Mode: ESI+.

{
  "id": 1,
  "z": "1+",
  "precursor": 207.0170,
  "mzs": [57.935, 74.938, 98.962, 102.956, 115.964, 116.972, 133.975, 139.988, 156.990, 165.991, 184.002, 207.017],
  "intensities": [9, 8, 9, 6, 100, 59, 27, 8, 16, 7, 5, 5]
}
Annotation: Likely inorganic or metal-containing ion. (p = 0.80). It comes off at 944 s.

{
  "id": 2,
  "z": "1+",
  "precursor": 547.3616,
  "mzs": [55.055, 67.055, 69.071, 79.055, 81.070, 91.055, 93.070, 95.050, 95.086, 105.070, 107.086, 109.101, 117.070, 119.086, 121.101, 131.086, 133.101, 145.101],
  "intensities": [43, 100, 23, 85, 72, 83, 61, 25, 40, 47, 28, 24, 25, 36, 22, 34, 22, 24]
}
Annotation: Tentative composition C32H51O7+. Another ion of the same compound would help confirm this. (p = 0.90). It comes off at 971 s.
Peaks: 145.101 = C11H13+ | 133.101 = C10H13+ | 131.086 = C10H11+ | 121.101 = C9H13+ | 119.086 = C9H11+ | 117.070 = C9H9+ | 109.101 = C8H13+ | 107.086 = C8H11+ | 105.070 = C8H9+ | 95.086 = C7H11+ | 95.050 = C6H7O+ | 93.070 = C7H9+ | 91.055 = C7H7+ | 81.070 = C6H9+ | 79.055 = C6H7+ | 69.071 = C5H9+ | 67.055 = C5H7+ | 55.055 = C4H7+

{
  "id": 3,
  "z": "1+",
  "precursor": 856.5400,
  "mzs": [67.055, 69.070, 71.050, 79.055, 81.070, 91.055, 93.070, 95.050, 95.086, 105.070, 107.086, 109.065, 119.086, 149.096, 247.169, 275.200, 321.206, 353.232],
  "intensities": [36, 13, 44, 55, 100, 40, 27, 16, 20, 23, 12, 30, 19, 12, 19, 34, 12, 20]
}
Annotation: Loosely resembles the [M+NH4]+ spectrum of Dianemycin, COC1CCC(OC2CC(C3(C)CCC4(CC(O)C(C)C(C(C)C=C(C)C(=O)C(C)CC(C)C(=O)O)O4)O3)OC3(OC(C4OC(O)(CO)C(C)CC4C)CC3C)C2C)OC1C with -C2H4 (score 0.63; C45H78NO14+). By mass alone: 119.086 C9H11+, 109.065 C7H9O+, 107.086 C8H11+, 105.070 C8H9+, 95.086 C7H11+, 95.050 C6H7O+, 93.070 C7H9+, 91.055 C7H7+, 81.070 C6H9+, 79.055 C6H7+, 71.050 C4H7O+, 69.070 C5H9+, 67.055 C5H7+. Commonly read as 91.055 (benzyl or tropylium), though other structures fit. It comes off at 1015 s.

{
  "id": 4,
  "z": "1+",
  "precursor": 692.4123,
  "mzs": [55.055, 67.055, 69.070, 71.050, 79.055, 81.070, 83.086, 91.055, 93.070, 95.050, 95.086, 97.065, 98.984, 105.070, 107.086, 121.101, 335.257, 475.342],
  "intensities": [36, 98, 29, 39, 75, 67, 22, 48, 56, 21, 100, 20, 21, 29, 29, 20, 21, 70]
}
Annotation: By mass alone: 121.101 C9H13+, 107.086 C8H11+, 105.070 C8H9+, 97.065 C6H9O+, 95.086 C7H11+, 95.050 C6H7O+, 93.070 C7H9+, 91.055 C7H7+, 83.086 C6H11+, 81.070 C6H9+, 79.055 C6H7+, 71.050 C4H7O+, 69.070 C5H9+, 67.055 C5H7+, 55.055 C4H7+. Commonly read as 91.055 (benzyl or tropylium), though other structures fit. It comes off at 892 s.

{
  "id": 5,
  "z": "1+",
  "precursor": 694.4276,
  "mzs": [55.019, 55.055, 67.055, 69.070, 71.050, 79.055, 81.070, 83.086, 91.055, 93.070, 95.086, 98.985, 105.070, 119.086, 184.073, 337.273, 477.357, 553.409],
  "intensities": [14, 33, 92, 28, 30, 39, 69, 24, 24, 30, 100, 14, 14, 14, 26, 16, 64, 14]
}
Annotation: Ranked ion formulas (unconfirmed): C39H61NNaO8+, score 0.08. By mass alone: 119.086 C9H11+, 105.070 C8H9+, 95.086 C7H11+, 93.070 C7H9+, 91.055 C7H7+, 83.086 C6H11+, 81.070 C6H9+, 79.055 C6H7+, 71.050 C4H7O+, 69.070 C5H9+, 67.055 C5H7+, 55.055 C4H7+, 55.019 C3H3O+. Commonly read as 91.055 (benzyl or tropylium), though other structures fit. It comes off at 954 s.

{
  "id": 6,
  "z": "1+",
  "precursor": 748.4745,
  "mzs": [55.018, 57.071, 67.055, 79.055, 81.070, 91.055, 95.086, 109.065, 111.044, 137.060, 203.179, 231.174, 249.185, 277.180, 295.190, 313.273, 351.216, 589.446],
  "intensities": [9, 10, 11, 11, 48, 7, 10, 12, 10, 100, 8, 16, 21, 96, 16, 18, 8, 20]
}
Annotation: Tentative composition C38H71NO11P+. (p = 0.52). It comes off at 969 s.
Peaks: 589.446 = C36H61O6+ | 351.216 = C20H31O5+ | 277.180 = C17H25O3+ | 231.174 = C16H23O+ | 203.179 = C15H23+ | 137.060 = C8H9O2+ | 111.044 = C6H7O2+ | 109.065 = C7H9O+ | 95.086 = C7H11+ | 91.055 = C7H7+ | 81.070 = C6H9+ | 79.055 = C6H7+ | 67.055 = C5H7+ | 57.071 = C4H9+ | 55.018 = C3H3O+

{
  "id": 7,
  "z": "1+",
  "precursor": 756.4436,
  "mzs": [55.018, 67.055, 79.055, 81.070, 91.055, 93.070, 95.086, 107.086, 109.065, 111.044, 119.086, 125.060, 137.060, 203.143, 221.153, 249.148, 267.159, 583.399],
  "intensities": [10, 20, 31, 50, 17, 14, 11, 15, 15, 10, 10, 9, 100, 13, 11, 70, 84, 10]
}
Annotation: By mass alone: 125.060 C7H9O2+, 119.086 C9H11+, 111.044 C6H7O2+, 109.065 C7H9O+, 107.086 C8H11+, 95.086 C7H11+, 93.070 C7H9+, 91.055 C7H7+, 81.070 C6H9+, 79.055 C6H7+, 67.055 C5H7+, 55.018 C3H3O+. Commonly read as 91.055 (benzyl or tropylium), though other structures fit. It comes off at 859 s.

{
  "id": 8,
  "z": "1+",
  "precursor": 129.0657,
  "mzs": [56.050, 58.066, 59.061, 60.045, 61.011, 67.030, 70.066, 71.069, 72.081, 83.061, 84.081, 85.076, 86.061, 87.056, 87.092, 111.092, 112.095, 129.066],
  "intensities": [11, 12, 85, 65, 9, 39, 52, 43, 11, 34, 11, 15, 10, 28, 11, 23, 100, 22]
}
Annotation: Ion formula C5H9N2O2+; adduct and structure open. (p = 0.99). It comes off at 1035 s.
Peaks: 129.066 = precursor | 87.056 = C3H7N2O+ (loss of C2H2O) | 86.061 = C4H8NO+ (loss of HNCO) | 85.076 = C4H9N2+ (loss of CO2) | 83.061 = C4H7N2+ (loss of CH2O2) | 70.066 = C4H8N+ (loss of CHNO2) | 67.030 = C3H3N2+ (loss of C2H6O2) | 60.045 = C2H6NO+ (loss of C3H3NO) | 59.061 = C2H7N2+ (loss of C3H2O2) | 58.066 = C3H8N+ (loss of C2HNO2) | 56.050 = C3H6N+ (loss of C2H3NO2)

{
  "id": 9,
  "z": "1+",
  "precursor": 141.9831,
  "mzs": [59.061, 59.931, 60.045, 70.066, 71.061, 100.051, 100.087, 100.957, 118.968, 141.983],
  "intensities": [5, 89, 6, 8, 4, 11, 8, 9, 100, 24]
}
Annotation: Unassigned. It comes off at 931 s.

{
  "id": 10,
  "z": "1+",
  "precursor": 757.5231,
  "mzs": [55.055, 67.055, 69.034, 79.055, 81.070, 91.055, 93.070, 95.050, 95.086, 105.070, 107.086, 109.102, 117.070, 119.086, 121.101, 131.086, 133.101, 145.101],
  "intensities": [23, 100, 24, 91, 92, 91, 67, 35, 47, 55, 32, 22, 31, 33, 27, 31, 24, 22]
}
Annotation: Ranked ion formulas (unconfirmed): C45H73O9+, score 0.73. The first would be C45H72O9 as [M+H]+. Assuming C45H73O9+: main product ions: 145.101 C11H13+, 133.101 C10H13+, 131.086 C10H11+, 121.101 C9H13+, 119.086 C9H11+, 117.070 C9H9+, 109.102 C8H13+, 107.086 C8H11+, 105.070 C8H9+, 95.086 C7H11+, 95.050 C6H7O+, 93.070 C7H9+, 91.055 C7H7+, 81.070 C6H9+, 79.055 C6H7+, 69.034 C4H5O+, 67.055 C5H7+, 55.055 C4H7+. It comes off at 1000 s.

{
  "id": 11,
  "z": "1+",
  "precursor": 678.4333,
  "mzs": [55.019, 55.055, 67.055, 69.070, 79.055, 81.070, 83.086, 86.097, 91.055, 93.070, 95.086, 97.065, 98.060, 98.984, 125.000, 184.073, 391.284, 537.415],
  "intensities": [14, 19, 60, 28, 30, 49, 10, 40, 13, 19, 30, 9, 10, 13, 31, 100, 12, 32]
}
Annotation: Ranked ion formulas (unconfirmed): C34H65NO10P+, score 0.62. Assuming C34H65NO10P+: peaks explained: 537.415 C32H57O6+, 391.284 C24H39O4+, 184.073 C5H15NO4P+, 125.000 C2H6O4P+, 98.984 H4O4P+, 98.060 C5H8NO+, 97.065 C6H9O+, 95.086 C7H11+, 93.070 C7H9+, 91.055 C7H7+, 86.097 C5H12N+, 83.086 C6H11+, 81.070 C6H9+, 79.055 C6H7+, 69.070 C5H9+, 67.055 C5H7+, 55.055 C4H7+, 55.019 C3H3O+. It comes off at 934 s.

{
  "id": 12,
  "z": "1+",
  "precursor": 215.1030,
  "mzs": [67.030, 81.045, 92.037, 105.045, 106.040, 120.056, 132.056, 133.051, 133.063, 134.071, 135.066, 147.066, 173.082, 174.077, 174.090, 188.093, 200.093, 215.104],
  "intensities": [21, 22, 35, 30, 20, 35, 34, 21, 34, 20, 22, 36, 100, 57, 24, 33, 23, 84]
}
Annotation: Tentative composition C10H11N6+. Another ion of the same compound would help confirm this. (p = 0.82). It comes off at 1113 s.
Peaks: 215.104 = precursor | 188.093 = C9H10N5+ (loss of HCN) | 174.090 = C9H10N4+• | 174.077 = C8H8N5+ (loss of C2H3N) | 173.082 = C9H9N4+ (loss of CH2N2) | 147.066 = C7H7N4+ (loss of C3H4N2) | 135.066 = C6H7N4+ (loss of C4H4N2) | 134.071 = C7H8N3+ (loss of C3H3N3) | 133.063 = C7H7N3+• | 133.051 = C6H5N4+ (loss of C4H6N2) | 132.056 = C7H6N3+ (loss of C3H5N3) | 120.056 = C6H6N3+ (loss of C4H5N3) | 106.040 = C5H4N3+ | 105.045 = C6H5N2+ | 92.037 = C5H4N2+• | 81.045 = C4H5N2+ | 67.030 = C3H3N2+

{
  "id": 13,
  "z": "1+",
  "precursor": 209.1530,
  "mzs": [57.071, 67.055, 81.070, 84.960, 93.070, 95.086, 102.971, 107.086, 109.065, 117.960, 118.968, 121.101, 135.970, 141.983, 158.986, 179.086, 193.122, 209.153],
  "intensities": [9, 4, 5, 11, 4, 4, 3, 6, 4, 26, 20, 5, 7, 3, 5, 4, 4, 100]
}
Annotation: Tentative composition C13H21O2+. It comes off at 940 s.

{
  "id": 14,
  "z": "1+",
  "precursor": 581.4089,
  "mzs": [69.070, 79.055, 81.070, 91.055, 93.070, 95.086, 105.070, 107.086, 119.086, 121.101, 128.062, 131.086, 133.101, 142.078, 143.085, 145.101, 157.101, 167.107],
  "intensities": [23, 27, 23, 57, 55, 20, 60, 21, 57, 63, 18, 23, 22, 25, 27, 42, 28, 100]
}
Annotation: Ranked ion formulas (unconfirmed): C39H53N2O2+, score 0.32. By mass alone: 157.101 C12H13+, 145.101 C11H13+, 143.085 C11H11+, 133.101 C10H13+, 131.086 C10H11+, 121.101 C9H13+, 119.086 C9H11+, 107.086 C8H11+, 105.070 C8H9+, 95.086 C7H11+, 93.070 C7H9+, 91.055 C7H7+, 81.070 C6H9+, 79.055 C6H7+, 69.070 C5H9+. Commonly read as 91.055 (benzyl or tropylium), though other structures fit. It comes off at 1012 s.

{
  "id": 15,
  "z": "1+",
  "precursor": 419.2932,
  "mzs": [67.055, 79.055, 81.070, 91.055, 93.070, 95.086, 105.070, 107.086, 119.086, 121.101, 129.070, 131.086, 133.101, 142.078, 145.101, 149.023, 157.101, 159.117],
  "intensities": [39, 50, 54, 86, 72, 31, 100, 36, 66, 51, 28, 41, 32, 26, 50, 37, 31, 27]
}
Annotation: Ranked ion formulas (unconfirmed): C29H39O2+, score 0.86. Assuming C29H39O2+: fragments: 159.117 C12H15+, 157.101 C12H13+, 145.101 C11H13+, 133.101 C10H13+, 131.086 C10H11+, 129.070 C10H9+, 121.101 C9H13+, 119.086 C9H11+, 107.086 C8H11+, 105.070 C8H9+, 95.086 C7H11+, 93.070 C7H9+, 91.055 C7H7+, 81.070 C6H9+, 79.055 C6H7+, 67.055 C5H7+. It comes off at 1005 s.

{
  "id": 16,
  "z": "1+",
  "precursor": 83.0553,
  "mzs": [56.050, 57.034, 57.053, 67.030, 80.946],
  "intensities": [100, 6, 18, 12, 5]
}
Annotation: No confident match or formula. It comes off at 926 s.

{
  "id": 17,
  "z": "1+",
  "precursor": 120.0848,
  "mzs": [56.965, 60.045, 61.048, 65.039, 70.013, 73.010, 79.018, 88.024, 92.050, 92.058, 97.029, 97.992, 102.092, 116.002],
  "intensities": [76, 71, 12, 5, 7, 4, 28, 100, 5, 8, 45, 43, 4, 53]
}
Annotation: Not annotated. It comes off at 858 s.

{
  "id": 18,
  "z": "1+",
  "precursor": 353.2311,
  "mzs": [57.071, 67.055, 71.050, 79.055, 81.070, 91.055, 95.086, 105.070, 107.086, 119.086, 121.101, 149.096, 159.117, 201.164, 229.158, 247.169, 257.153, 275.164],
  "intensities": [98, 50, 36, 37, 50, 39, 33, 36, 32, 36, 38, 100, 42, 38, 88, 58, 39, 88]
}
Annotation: C20H33O5+; most likely C20H32O5 as [M+H]+. No structure assigned. (p = 0.84). It comes off at 951 s.
Peaks: 257.153 = C17H21O2+ (loss of C3H12O3) | 247.169 = C16H23O2+ | 201.164 = C15H21+ | 159.117 = C12H15+ | 149.096 = C10H13O+ | 121.101 = C9H13+ | 119.086 = C9H11+ | 107.086 = C8H11+ | 105.070 = C8H9+ | 95.086 = C7H11+ | 91.055 = C7H7+ | 81.070 = C6H9+ | 79.055 = C6H7+ | 71.050 = C4H7O+ | 67.055 = C5H7+ | 57.071 = C4H9+

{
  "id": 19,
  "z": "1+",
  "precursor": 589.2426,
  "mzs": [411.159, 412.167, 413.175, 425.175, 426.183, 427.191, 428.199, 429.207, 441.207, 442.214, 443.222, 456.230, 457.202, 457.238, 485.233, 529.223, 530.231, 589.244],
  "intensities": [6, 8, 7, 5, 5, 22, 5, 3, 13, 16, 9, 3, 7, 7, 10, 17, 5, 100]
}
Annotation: Ranked ion formulas (unconfirmed): C34H37O9+, score 0.62. Assuming C34H37O9+: fragments: 529.223 C32H33O7+, 485.233 C31H33O5+, 457.238 C30H33O4+, 457.202 C29H29O5+, 443.222 C29H31O4+, 441.207 C29H29O4+, 429.207 C28H29O4+, 427.191 C28H27O4+, 425.175 C28H25O4+, 413.175 C27H25O4+, 411.159 C27H23O4+. Neutral losses: C2H4O2 to 529.223, C5H8O4 to 457.202, C6H10O5 to 427.191. It comes off at 1157 s.

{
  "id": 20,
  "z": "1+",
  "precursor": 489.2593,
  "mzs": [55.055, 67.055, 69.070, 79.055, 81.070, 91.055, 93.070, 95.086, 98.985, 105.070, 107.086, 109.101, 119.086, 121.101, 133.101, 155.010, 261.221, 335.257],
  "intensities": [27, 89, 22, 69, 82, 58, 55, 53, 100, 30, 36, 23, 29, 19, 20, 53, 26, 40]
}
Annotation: Tentative composition C24H42O8P+. (p = 0.52). It comes off at 916 s.
Peaks: 155.010 = C3H8O5P+ | 133.101 = C10H13+ | 121.101 = C9H13+ | 119.086 = C9H11+ | 109.101 = C8H13+ | 107.086 = C8H11+ | 105.070 = C8H9+ | 98.985 = H4O4P+ | 95.086 = C7H11+ | 93.070 = C7H9+ | 91.055 = C7H7+ | 81.070 = C6H9+ | 79.055 = C6H7+ | 69.070 = C5H9+ | 67.055 = C5H7+ | 55.055 = C4H7+

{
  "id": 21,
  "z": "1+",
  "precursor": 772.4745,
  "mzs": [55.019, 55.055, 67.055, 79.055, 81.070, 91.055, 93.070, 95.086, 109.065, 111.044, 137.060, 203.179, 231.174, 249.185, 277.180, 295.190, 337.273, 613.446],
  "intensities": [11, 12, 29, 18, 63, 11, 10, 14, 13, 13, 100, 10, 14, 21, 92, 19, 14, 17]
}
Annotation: By mass alone: 111.044 C6H7O2+, 109.065 C7H9O+, 95.086 C7H11+, 93.070 C7H9+, 91.055 C7H7+, 81.070 C6H9+, 79.055 C6H7+, 67.055 C5H7+, 55.055 C4H7+, 55.019 C3H3O+. It comes off at 974 s.

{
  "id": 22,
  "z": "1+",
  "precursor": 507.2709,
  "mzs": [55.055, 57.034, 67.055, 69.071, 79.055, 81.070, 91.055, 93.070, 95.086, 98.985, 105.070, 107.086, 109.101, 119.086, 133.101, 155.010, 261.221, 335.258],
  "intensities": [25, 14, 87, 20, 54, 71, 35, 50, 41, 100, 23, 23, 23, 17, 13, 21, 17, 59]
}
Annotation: Probably LPG 18:3, C24H43O9P, as [M+H]+. (p = 0.89). It comes off at 923 s.
Peaks: 155.010 = C3H8O5P+ | 133.101 = C10H13+ | 119.086 = C9H11+ | 109.101 = C8H13+ | 107.086 = C8H11+ | 105.070 = C8H9+ | 98.985 = H4O4P+ | 95.086 = C7H11+ | 93.070 = C7H9+ | 91.055 = C7H7+ | 81.070 = C6H9+ | 79.055 = C6H7+ | 69.071 = C5H9+ | 67.055 = C5H7+ | 57.034 = C3H5O+ | 55.055 = C4H7+

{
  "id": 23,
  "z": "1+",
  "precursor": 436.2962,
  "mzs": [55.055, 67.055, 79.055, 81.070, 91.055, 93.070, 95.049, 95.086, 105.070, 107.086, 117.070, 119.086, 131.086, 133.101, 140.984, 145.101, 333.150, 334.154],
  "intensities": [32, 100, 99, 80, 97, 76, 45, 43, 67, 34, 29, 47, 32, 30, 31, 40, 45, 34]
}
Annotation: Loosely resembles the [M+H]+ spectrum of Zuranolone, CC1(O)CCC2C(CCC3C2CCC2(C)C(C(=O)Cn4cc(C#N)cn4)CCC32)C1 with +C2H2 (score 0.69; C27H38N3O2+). Ranked ion formulas (unconfirmed): C25H43NO3P+, score 0.11. By mass alone: 145.101 C11H13+, 133.101 C10H13+, 131.086 C10H11+, 119.086 C9H11+, 117.070 C9H9+, 107.086 C8H11+, 105.070 C8H9+, 95.086 C7H11+, 95.049 C6H7O+, 93.070 C7H9+, 91.055 C7H7+, 81.070 C6H9+, 79.055 C6H7+, 67.055 C5H7+, 55.055 C4H7+. Commonly read as 91.055 (benzyl or tropylium), though other structures fit. It comes off at 992 s.

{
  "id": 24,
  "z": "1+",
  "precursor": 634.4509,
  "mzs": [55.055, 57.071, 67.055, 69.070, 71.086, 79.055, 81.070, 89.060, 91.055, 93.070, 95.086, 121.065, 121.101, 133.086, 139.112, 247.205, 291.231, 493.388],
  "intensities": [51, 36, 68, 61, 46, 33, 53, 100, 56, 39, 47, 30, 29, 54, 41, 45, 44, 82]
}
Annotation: Likely Nonoxynol-9, CCCCCCCCCc1ccc(OCCOCCOCCOCCOCCOCCOCCOCCOCCO)cc1 or a close isomer (C33H60O10, [M+NH4]+). (p = 0.73). It comes off at 1014 s.
Structure candidates for C33H60O10 [M+NH4]+, most likely first: Nonoxynol-9, CCCCCCCCCc1ccc(OCCOCCOCCOCCOCCOCCOCCOCCOCCO)cc1: 0.13 | something else: 0.87
Peaks: 493.388 = C30H53O5+ | 247.205 = C17H27O+ | 139.112 = C9H15O+ | 133.086 = C6H13O3+ | 121.101 = C9H13+ | 121.065 = C8H9O+ | 95.086 = C7H11+ | 93.070 = C7H9+ | 91.055 = C7H7+ | 89.060 = C4H9O2+ | 81.070 = C6H9+ | 79.055 = C6H7+ | 71.086 = C5H11+ | 69.070 = C5H9+ | 67.055 = C5H7+ | 57.071 = C4H9+ | 55.055 = C4H7+

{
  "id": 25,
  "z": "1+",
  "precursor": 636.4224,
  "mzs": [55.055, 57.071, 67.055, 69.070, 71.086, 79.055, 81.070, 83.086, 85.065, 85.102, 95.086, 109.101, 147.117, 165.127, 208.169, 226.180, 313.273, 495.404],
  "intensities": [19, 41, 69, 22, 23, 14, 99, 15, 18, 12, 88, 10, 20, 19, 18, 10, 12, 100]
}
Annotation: Tentatively the lipid PE 27:1;O (C32H62NO9P, [M+H]+). (p = 0.94). It comes off at 1015 s.
Peaks: 495.404 = C30H55O5+ | 226.180 = C13H24NO2+ | 165.127 = C11H17O+ | 147.117 = C11H15+ | 109.101 = C8H13+ | 95.086 = C7H11+ | 85.102 = C6H13+ | 85.065 = C5H9O+ | 83.086 = C6H11+ | 81.070 = C6H9+ | 79.055 = C6H7+ | 71.086 = C5H11+ | 69.070 = C5H9+ | 67.055 = C5H7+ | 57.071 = C4H9+ | 55.055 = C4H7+

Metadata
Organism: Arabidopsis thaliana
Mass spectrometer: Q Exactive
Study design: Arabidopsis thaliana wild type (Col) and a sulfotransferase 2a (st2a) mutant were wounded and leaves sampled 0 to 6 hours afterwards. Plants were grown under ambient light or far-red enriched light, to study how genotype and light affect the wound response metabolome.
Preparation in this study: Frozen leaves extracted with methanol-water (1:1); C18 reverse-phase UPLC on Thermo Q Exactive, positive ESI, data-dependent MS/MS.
Setting: ambient light
Genotype: wild type (Col)
Method: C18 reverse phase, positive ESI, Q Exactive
Material: leaves
Treatment: wounding
Extract: methanol-water (1:1)
Time: 0 h after wounding
Data set: Athaliana WT mutant 0-6h positive mode
